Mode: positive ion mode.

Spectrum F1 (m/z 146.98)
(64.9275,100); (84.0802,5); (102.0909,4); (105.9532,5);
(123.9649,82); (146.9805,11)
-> Reads as inorganic or metal-containing ion. Observed at 1127 s.

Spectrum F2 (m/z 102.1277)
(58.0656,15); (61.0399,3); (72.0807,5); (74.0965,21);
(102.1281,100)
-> Small ions: 74.0965 C4H12N+, 72.0807 C4H10N+, 58.0656 C3H8N+. Observed at 1115 s.

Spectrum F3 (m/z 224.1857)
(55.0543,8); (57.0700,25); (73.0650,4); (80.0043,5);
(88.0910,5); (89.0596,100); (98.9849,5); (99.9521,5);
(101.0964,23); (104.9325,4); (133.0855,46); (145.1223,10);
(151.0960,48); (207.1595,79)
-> No confident match or formula. Observed at 1108 s.

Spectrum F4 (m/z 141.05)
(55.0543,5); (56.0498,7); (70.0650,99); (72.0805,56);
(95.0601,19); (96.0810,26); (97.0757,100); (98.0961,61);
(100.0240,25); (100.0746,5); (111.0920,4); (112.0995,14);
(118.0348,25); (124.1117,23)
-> Small ions: 56.0498 C3H6N+. Observed at 1121 s.

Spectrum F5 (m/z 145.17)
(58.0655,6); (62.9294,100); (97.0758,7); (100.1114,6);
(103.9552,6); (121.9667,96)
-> Small ions: 58.0655 C3H8N+. Observed at 1110 s.

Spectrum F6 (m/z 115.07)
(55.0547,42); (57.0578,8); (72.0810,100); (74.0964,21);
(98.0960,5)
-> Unknown. Observed at 1129 s.

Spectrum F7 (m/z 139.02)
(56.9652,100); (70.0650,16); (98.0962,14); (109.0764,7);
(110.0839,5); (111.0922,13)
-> Unknown. Observed at 1115 s.

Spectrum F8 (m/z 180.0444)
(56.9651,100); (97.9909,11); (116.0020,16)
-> Reads as calcium adduct ion (CaC6H10N3O+). Observed at 1121 s.

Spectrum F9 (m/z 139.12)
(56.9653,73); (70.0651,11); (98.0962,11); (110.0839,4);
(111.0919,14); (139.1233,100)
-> No annotation. Observed at 1117 s.

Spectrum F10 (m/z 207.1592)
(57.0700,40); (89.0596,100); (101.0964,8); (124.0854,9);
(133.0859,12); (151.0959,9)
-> Small ions: 133.0859 C6H13O3+, 101.0964 C6H13O+, 89.0596 C4H9O2+, 57.0700 C4H9+. Observed at 1111 s.

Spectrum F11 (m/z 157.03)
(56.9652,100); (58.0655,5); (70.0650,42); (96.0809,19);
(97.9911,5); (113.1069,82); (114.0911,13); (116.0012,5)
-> Not annotated. Observed at 1127 s.

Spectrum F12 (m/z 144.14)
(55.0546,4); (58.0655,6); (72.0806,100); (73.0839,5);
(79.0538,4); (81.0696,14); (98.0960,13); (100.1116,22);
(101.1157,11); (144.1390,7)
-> Small ions: 72.0806 C4H10N+, 58.0655 C3H8N+. Observed at 1113 s.

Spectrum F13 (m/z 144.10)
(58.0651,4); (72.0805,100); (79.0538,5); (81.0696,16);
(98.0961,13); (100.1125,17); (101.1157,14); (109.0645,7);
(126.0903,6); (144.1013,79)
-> Small ions: 98.0961 C6H12N+, 81.0696 C6H9+, 72.0805 C4H10N+. Observed at 1111 s.

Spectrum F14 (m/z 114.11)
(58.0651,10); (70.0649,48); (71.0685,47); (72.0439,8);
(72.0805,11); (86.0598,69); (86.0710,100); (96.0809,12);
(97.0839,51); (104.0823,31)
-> Unassigned. Observed at 1118 s.

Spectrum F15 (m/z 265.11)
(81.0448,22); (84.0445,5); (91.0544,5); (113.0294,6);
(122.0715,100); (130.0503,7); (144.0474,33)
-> Small ions: 81.0448 C4H5N2+. Observed at 1121 s.

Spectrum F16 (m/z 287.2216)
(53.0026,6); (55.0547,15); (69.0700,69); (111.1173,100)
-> Small ions: 111.1173 C8H15+, 69.0700 C5H9+, 55.0547 C4H7+. Observed at 1112 s.

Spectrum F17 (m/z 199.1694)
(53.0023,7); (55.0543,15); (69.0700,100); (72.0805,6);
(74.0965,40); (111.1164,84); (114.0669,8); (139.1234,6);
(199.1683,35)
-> Small ions: 139.1234 C8H15N2+, 111.1164 C8H15+, 69.0700 C5H9+, 55.0543 C4H7+. Observed at 1121 s.

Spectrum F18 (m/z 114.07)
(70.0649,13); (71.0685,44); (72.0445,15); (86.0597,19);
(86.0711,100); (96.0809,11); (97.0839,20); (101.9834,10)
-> Unassigned. Observed at 1129 s.

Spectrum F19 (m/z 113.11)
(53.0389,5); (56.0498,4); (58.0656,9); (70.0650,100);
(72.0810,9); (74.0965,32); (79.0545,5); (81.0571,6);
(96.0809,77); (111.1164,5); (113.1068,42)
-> Unknown. Observed at 1111 s.

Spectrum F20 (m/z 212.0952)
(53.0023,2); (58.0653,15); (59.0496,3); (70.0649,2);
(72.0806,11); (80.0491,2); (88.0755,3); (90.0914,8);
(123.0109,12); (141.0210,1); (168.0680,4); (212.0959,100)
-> Small ions: 90.0914 C4H12NO+, 88.0755 C4H10NO+, 80.0491 C5H6N+, 72.0806 C4H10N+, 70.0649 C4H8N+, 59.0496 C3H7O+, 58.0653 C3H8N+. Observed at 1114 s.

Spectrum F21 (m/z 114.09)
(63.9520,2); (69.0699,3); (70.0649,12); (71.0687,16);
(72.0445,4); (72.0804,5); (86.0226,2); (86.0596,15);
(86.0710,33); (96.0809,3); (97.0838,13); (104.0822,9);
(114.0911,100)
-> Small ions: 96.0809 C6H10N+, 86.0710 C3H8N3+, 86.0596 C4H8NO+, 72.0804 C4H10N+, 72.0445 C3H6NO+, 70.0649 C4H8N+, 69.0699 C5H9+. Observed at 1108 s.

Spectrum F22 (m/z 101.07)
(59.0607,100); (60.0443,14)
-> Small ions: 60.0443 C2H6NO+, 59.0607 C2H7N2+. Observed at 1118 s.

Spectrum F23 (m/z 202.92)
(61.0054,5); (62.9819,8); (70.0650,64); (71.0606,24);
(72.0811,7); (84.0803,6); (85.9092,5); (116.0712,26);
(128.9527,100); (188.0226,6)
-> Unassigned. Observed at 1119 s.

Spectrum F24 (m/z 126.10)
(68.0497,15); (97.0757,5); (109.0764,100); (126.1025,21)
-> No annotation. Observed at 1119 s.

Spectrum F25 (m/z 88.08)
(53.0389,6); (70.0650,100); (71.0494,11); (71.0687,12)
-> No annotation. Observed at 1123 s.

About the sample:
Species: Homo sapiens
Instrument: Q Exactive
Study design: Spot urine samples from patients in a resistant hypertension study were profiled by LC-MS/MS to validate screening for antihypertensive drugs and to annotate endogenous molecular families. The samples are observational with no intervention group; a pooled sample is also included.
Smoking: NonSmoker
Material: urine
Method: pHILIC, Q Exactive, positive mode MS/MS
Extract: chloroform/methanol/water (1:3:1)
Clinical group: resistant hypertension patients
Dataset: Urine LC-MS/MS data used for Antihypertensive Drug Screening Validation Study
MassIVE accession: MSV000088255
